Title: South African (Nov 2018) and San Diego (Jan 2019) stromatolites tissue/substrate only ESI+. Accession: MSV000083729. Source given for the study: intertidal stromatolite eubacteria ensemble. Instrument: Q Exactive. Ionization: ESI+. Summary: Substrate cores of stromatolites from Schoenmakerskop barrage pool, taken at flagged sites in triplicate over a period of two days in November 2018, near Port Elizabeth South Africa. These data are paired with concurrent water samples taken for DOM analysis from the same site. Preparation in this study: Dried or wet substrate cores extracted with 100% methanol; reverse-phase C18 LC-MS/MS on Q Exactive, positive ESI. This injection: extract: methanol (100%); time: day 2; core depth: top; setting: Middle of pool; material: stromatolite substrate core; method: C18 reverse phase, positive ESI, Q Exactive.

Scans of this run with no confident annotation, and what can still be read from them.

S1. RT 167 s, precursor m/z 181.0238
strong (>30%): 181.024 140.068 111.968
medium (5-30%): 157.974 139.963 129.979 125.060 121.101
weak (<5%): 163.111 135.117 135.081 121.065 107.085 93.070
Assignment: No annotation.

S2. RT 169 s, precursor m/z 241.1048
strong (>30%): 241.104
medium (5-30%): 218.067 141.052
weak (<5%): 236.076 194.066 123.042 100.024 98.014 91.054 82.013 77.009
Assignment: Composition C10H18NaO5+; not identified further. Another ion of the same compound would help confirm this.

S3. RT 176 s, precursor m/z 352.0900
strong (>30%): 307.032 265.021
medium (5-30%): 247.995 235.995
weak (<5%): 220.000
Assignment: Mass differences fit C2H7N to 307.032. Candidate ion formulas, none certain: C11H19N3O8P+, score 0.36; C16H15N3NaO5+, score 0.19.

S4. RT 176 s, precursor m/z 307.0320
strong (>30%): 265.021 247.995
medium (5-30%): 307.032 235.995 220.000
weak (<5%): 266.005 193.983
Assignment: Tentative composition C12H11N4O2S2+.
Fragment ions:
220.000: C9H6N3S2+
235.995: C9H6N3OS2+
247.995: C10H6N3OS2+
265.021: C10H9N4OS2+
307.032: C12H11N4O2S2+ (precursor)

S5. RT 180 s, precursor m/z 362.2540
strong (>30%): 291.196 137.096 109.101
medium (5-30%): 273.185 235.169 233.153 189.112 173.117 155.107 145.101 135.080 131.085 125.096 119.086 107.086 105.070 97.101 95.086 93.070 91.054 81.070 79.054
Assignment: [M+NH4]+ of C18H32O6; a weak lead is delta14-9-PhytoF, CCC(O)C=CC(O)C1CC(O)C(CCCCCCCC(=O)O)O1 or something close to it.
Candidates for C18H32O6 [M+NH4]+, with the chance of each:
delta14-10-PhytoF, CCC(O)C=CC1OC(C(O)CCCCCCCC(=O)O)CC1O (13%)
delta14-9-PhytoF, CCC(O)C=CC(O)C1CC(O)C(CCCCCCCC(=O)O)O1 (9%)
delta10-13-PhytoF, CCC1OC(C(O)C=CC(O)CCCCCCCC(=O)O)CC1O (4%)
FA 18:2+4O, CCC(O)C1CC(O)C(C=CC(O)CCCCCCCC(=O)O)O1 (4%)
something else (70%)
Fragment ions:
79.054: C6H7+
81.070: C6H9+
91.054: C7H7+
93.070: C7H9+
95.086: C7H11+
97.101: C7H13+
105.070: C8H9+
107.086: C8H11+
109.101: C8H13+
119.086: C9H11+
125.096: C8H13O+
131.085: C10H11+
135.080: C9H11O+
137.096: C9H13O+
145.101: C11H13+
155.107: C9H15O2+
173.117: C9H17O3+
189.112: C9H17O4+
233.153: C15H21O2+
235.169: C15H23O2+
273.185: C18H25O2+
291.196: C18H27O3+

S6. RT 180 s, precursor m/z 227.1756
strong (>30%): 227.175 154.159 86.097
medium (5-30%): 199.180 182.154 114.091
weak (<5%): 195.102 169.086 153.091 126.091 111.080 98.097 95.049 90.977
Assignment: [M+H]+ of C12H22N2O2; a weak lead is Cyclo(L-leucyl-leucyl), CC(C)CC1NC(=O)C(CC(C)C)NC1=O or something close to it. Likely class: Carboxylic acids and derivatives.
Candidates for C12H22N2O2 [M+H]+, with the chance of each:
Cyclo(L-leucyl-leucyl), CC(C)CC1NC(=O)C(CC(C)C)NC1=O (50%)
Cyclo-(Leu-Ile), CCC(C)C1N=C(O)C(CC(C)C)N=C1O (4%)
something else (46%)
Fragment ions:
86.097: C5H12N+
114.091: C6H12NO+
154.159: C10H20N+
182.154: C11H20NO+
199.180: C11H23N2O+
227.175: C12H23N2O2+ (precursor)

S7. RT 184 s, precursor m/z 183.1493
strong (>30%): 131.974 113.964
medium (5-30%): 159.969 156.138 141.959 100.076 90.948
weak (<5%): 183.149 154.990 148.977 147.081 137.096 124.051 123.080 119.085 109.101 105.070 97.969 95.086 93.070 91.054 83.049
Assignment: Tentative composition C10H19N2O+. This scan alone may not settle the call. Much of the strong signal is not assigned to this ion.

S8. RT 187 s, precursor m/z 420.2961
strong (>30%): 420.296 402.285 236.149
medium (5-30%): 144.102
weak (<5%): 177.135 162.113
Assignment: Mass differences fit H2O to 402.285. Candidate ion formulas, none certain: C21H42NO7+, score 0.81. Top candidate: [M+H]+ of C21H41NO7. Under C21H42NO7+: fragments: 402.285 C21H40NO6+, 236.149 C10H22NO5+, 144.102 C7H14NO2+.

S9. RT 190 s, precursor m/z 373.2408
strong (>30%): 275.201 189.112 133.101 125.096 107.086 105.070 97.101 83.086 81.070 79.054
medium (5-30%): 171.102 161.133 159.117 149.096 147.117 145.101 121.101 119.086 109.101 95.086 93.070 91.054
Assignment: Candidate ion formulas, none certain: C20H37O4S+, score 0.57. Top candidate: [M+H]+ of C20H36O4S. Under C20H37O4S+: assigned ions: 275.201 C18H27O2+, 189.112 C9H17O4+, 171.102 C9H15O3+, 161.133 C12H17+, 159.117 C12H15+, 149.096 C10H13O+, 147.117 C11H15+, 145.101 C11H13+, 133.101 C10H13+, 125.096 C8H13O+, 121.101 C9H13+, 119.086 C9H11+, 109.101 C8H13+, 107.086 C8H11+, 105.070 C8H9+, 97.101 C7H13+, 95.086 C7H11+, 93.070 C7H9+, 91.054 C7H7+, 83.086 C6H11+, 81.070 C6H9+, 79.054 C6H7+.

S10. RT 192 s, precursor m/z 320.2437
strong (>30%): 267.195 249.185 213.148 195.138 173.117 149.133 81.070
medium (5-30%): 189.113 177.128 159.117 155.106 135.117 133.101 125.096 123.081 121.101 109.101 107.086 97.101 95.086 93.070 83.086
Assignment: Composition C16H34NO5+; not identified further.
Fragment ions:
81.070: C6H9+
83.086: C6H11+
93.070: C7H9+
95.086: C7H11+
97.101: C7H13+
107.086: C8H11+
109.101: C8H13+
121.101: C9H13+
123.081: C8H11O+
125.096: C8H13O+
133.101: C10H13+
135.117: C10H15+
149.133: C11H17+
155.106: C9H15O2+
159.117: C12H15+
173.117: C9H17O3+
189.113: C9H17O4+
249.185: C16H25O2+
267.195: C16H27O3+

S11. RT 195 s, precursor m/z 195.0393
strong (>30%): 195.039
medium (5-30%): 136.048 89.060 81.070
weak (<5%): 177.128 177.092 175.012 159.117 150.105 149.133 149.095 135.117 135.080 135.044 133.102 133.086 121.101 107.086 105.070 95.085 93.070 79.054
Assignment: No confident match or formula.

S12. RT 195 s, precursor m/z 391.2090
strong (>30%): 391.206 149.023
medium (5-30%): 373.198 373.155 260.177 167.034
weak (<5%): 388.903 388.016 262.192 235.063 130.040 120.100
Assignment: Mass differences fit H2O to 373.198. Candidate ion formulas, none certain: C20H32NaO6+, score 0.23.

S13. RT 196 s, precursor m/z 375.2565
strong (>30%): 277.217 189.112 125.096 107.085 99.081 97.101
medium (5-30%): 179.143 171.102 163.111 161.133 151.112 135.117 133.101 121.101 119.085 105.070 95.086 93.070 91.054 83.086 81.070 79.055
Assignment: Candidate ion formulas, none certain: C20H39O4S+, score 0.58. Top candidate: [M+H]+ of C20H38O4S. Under C20H39O4S+: fragment formulas: 277.217 C18H29O2+, 189.112 C9H17O4+, 179.143 C12H19O+, 171.102 C9H15O3+, 163.111 C11H15O+, 161.133 C12H17+, 151.112 C10H15O+, 135.117 C10H15+, 133.101 C10H13+, 125.096 C8H13O+, 121.101 C9H13+, 119.085 C9H11+, 107.085 C8H11+, 105.070 C8H9+, 99.081 C6H11O+, 97.101 C7H13+, 95.086 C7H11+, 93.070 C7H9+, 91.054 C7H7+, 83.086 C6H11+, 81.070 C6H9+, 79.055 C6H7+.

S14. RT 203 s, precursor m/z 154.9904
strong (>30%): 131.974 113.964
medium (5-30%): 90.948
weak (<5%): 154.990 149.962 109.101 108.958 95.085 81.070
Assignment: Reads as inorganic or metal-containing ion.

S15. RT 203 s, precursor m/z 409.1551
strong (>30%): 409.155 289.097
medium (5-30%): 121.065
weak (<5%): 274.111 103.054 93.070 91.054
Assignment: Tentative composition C26H21N2O3+.
Fragment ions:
93.070: C7H9+
121.065: C8H9O+
289.097: C18H13N2O2+
409.155: C26H21N2O3+ (precursor)

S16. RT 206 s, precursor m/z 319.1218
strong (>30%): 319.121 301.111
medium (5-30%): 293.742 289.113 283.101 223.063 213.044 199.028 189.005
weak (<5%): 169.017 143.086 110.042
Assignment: Reads as metal adduct ion.

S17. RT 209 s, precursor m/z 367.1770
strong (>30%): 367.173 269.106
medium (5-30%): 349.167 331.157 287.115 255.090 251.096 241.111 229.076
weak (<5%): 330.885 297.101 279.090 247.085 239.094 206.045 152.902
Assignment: Mass differences fit H2O to 349.167, 2 H2O to 331.157. Candidate ion formulas, none certain: C16H31O7S+, score 0.10.

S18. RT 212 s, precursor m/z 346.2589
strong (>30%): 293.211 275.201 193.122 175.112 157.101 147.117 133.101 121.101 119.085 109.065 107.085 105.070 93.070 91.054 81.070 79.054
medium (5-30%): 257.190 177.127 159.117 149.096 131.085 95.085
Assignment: Ion C18H36NO5+, likely [M+NH4]+ of C18H32O5; structure open.
Fragment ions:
79.054: C6H7+
81.070: C6H9+
91.054: C7H7+
93.070: C7H9+
95.085: C7H11+
105.070: C8H9+
107.085: C8H11+
109.065: C7H9O+
119.085: C9H11+
121.101: C9H13+
131.085: C10H11+
133.101: C10H13+
147.117: C11H15+
149.096: C10H13O+
157.101: C12H13+
159.117: C12H15+
175.112: C12H15O+
177.127: C12H17O+
257.190: C18H25O+
275.201: C18H27O2+
293.211: C18H29O3+

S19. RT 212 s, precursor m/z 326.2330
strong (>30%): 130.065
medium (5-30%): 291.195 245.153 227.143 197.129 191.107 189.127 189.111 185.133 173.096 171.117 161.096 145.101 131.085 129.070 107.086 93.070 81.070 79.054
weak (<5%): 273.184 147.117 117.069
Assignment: Tentative composition C18H32NO4+.
Fragment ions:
79.054: C6H7+
81.070: C6H9+
93.070: C7H9+
107.086: C8H11+
117.069: C9H9+
129.070: C10H9+
130.065: C9H8N+
131.085: C10H11+
145.101: C11H13+
147.117: C11H15+
161.096: C11H13O+
171.117: C13H15+
173.096: C12H13O+
189.111: C9H17O4+
227.143: C16H19O+
245.153: C16H21O2+
291.195: C18H27O3+

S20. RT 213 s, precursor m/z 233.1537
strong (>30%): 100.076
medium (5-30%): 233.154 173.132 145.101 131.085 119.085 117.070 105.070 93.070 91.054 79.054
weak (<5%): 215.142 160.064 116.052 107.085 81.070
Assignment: Composition C15H21O2+; not identified further. Much of the strong signal is not assigned to this ion.

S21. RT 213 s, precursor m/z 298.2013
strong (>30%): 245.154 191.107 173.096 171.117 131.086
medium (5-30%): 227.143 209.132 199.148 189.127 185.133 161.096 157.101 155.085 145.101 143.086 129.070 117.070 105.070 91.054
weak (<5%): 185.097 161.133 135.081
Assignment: Ion C16H28NO4+, likely [M+NH4]+ of C16H24O4; structure open.
Candidates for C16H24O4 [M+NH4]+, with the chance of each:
CCC(=O)C=CC1CCC(O)C1CC=CCCC(=O)O (28%)
something else (72%)
Fragment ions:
91.054: C7H7+
105.070: C8H9+
117.070: C9H9+
129.070: C10H9+
131.086: C10H11+
135.081: C9H11O+
143.086: C11H11+
145.101: C11H13+
155.085: C12H11+
157.101: C12H13+
161.096: C11H13O+
161.133: C12H17+
171.117: C13H15+
185.097: C13H13O+
185.133: C14H17+
189.127: C13H17O+
199.148: C15H19+
209.132: C16H17+
227.143: C16H19O+
245.154: C16H21O2+

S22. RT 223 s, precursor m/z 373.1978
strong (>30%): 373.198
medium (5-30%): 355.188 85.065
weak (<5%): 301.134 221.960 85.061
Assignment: Ion C20H30NaO5+, likely [M+Na]+ of C20H30O5; structure open.
Fragment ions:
85.065: C5H9O+
355.188: C20H28NaO4+
373.198: C20H30NaO5+ (precursor)
